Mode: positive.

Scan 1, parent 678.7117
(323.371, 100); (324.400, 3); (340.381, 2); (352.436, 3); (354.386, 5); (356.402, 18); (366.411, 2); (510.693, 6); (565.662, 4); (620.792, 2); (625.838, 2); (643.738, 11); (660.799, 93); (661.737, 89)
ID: Likely inorganic or metal-containing ion. Confidence 0.80. Elutes at 70.2 min.

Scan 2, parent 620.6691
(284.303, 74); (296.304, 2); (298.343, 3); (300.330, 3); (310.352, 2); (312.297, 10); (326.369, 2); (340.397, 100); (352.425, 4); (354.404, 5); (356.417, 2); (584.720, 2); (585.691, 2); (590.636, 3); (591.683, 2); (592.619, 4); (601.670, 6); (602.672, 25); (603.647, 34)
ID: Tentative composition C42H86NO+. This scan alone may not settle the call. Elutes at 70.2 min.

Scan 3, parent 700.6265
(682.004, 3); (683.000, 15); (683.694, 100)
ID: Tentative composition C42H86NO4S+. This scan alone may not settle the call. Much of the strong signal is not assigned to this ion. Elutes at 70.3 min.

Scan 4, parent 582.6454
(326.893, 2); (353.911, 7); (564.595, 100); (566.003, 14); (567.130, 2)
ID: Likely inorganic or metal-containing ion. Confidence 0.65. Elutes at 70.3 min.

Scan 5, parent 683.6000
(115.021, 45) C5H7OS+; (143.016, 100) C6H7O2S+; (161.027, 6) C6H9O3S+; (201.128, 5) C14H17O+; (202.131, 3); (552.608, 7)
ID: Ion C42H83O4S+, likely [M+H]+ of C42H82O4S; structure open. Confidence 0.74. Elutes at 70.3 min.
Structure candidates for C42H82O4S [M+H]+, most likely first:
0.45 octadecyl 3-(3-octadecoxy-3-oxopropyl)sulfanylpropanoate, CCCCCCCCCCCCCCCCCCOC(=O)CCSCCC(=O)OCCCCCCCCCCCCCCCCCC
0.04 CC(C)CCCCCCCCCCCCCCCOC(=O)CCSCCC(=O)OCCCCCCCCCCCCCCCC(C)C
0.51 something else

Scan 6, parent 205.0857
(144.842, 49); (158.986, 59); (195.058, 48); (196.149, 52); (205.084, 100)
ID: Tentative composition C12H13O3+. Elutes at 70.4 min.

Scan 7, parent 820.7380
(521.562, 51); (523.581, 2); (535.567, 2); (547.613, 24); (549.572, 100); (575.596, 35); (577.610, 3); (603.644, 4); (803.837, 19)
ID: The ion is C51H98NO6+. This scan alone may not settle the call. Elutes at 70.5 min.

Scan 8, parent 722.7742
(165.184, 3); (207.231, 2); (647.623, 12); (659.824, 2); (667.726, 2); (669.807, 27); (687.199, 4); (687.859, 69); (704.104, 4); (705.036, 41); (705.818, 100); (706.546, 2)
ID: Tentative composition C48H100NO2+. This scan alone may not settle the call. Much of the strong signal is not assigned to this ion. Elutes at 70.5 min.

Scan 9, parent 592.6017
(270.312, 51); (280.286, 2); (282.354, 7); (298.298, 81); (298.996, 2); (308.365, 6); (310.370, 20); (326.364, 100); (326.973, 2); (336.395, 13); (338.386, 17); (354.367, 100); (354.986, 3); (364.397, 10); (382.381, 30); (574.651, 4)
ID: Tentative composition C39H78NO2+. This scan alone may not settle the call. Much of the strong signal is not assigned to this ion. Elutes at 70.6 min.

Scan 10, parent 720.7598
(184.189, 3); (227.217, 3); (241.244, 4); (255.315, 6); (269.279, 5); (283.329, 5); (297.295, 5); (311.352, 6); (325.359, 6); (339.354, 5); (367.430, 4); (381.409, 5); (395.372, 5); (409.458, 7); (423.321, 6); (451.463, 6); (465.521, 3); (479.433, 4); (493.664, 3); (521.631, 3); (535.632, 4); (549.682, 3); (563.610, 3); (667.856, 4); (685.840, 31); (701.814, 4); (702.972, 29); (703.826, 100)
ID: Tentative composition C48H98NO2+. This scan alone may not settle the call. Much of the strong signal is not assigned to this ion. Elutes at 70.8 min.

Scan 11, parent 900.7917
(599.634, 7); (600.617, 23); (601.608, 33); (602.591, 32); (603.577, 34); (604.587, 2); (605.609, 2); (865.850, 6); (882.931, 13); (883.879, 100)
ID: Tentative composition C57H104NO6+. The selected precursor is its M+2 isotope peak. Elutes at 70.9 min.

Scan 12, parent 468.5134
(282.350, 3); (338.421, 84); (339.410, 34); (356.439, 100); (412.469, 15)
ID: The ion is C31H66NO+. This scan alone may not settle the call. Much of the strong signal is not assigned to this ion. Elutes at 70.9 min.

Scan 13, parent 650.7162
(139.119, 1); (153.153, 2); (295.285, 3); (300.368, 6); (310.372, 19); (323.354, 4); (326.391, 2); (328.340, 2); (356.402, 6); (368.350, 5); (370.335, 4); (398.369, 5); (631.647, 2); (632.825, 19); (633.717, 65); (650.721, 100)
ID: Tentative composition C44H92NO+. This scan alone may not settle the call. Confidence 0.69. Elutes at 70.9 min.

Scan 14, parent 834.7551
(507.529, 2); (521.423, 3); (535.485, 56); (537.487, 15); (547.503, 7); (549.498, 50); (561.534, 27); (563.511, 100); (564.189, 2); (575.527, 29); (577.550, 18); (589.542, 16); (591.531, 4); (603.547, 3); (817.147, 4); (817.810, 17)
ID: Tentative composition C52H100NO6+. Elutes at 71.0 min.

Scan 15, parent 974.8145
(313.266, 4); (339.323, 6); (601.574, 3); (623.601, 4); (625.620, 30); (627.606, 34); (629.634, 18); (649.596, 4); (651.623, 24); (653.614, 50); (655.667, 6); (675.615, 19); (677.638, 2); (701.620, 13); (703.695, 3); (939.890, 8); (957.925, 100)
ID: Tentative composition C63H108NO6+. Elutes at 71.0 min.

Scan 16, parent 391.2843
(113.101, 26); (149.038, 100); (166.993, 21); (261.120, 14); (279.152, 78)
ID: Tentative composition C24H39O4+. Much of the strong signal is not assigned to this ion. Elutes at 71.1 min.

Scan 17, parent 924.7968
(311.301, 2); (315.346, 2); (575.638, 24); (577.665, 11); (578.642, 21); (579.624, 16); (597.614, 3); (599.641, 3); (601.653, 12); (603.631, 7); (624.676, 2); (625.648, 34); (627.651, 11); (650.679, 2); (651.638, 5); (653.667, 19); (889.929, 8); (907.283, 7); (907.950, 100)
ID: Tentative composition C59H106NO6+. This scan alone may not settle the call. Elutes at 71.1 min.

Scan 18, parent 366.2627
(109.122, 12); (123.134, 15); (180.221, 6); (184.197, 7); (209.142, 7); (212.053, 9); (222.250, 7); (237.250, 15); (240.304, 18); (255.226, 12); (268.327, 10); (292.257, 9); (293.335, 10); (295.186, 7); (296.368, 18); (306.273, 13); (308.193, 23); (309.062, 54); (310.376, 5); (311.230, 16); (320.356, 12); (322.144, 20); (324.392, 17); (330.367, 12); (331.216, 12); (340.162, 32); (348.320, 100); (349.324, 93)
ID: Tentative composition C21H36NO4+. This scan alone may not settle the call. Much of the strong signal is not assigned to this ion. Elutes at 71.1 min.

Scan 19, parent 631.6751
(95.085, 44) C7H11+; (97.101, 35) C7H13+; (99.080, 18) C6H11O+; (109.101, 73) C8H13+; (111.117, 34) C8H15+; (113.096, 5) C7H13O+; (121.101, 6) C9H13+; (123.117, 75) C9H15+; (125.133, 12) C9H17+; (127.112, 7) C8H15O+; (137.133, 35) C10H17+; (141.128, 11) C9H17O+; (151.148, 48) C11H19+; (165.164, 24) C12H21+; (169.159, 10) C11H21O+; (179.180, 9) C13H23+; (193.196, 7) C14H25+; (207.212, 6) C15H27+; (211.206, 7) C14H27O+; (225.222, 5) C15H29O+; (253.253, 8) C17H33O+; (264.269, 5); (295.300, 6) C20H39O+; (337.348, 7) C23H45O+; (390.410, 16); (391.412, 7); (421.441, 6) C29H57O+; (631.679, 100) precursor
ID: Tentative composition C44H87O+. Confidence 0.59. Elutes at 71.1 min.

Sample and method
Source: Homo sapiens
Instrument: LTQ Orbitrap Velos
Material: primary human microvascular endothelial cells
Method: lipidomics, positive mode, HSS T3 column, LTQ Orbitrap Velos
Extract: MPLEx chloroform phase (lipids)
Treatment: mock infection
Time: 24 h
Data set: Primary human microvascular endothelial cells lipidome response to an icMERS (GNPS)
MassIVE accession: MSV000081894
